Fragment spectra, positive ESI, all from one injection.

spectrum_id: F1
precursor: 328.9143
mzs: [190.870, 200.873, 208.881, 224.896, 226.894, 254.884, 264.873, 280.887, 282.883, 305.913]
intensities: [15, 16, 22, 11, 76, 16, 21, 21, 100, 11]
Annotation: Likely inorganic or metal-containing ion. tR 12.7 min.

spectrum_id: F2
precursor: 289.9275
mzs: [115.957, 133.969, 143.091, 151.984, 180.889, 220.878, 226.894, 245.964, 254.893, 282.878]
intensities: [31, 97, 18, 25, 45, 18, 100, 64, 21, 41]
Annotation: Likely inorganic or metal-containing ion. tR 12.7 min.

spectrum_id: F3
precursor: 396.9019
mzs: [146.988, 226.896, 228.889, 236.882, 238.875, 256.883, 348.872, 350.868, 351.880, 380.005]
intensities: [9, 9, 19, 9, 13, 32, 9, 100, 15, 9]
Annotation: Likely inorganic or metal-containing ion. tR 12.7 min.

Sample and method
Source: Homo sapiens
Acquired on: maXis
Preparation in this study: Fecal swab heads extracted with 90% ethanol-water, sonicated, dried and resuspended; reverse-phase C18 UHPLC on Bruker Impact HD qTOF, positive ESI, data-dependent MS/MS.
Material: feces (swab extract)
Extract: 90% ethanol-water
Dataset: AMG Veg 500 09222016
Keywords: fecal, American Gut, plant eaters
MassIVE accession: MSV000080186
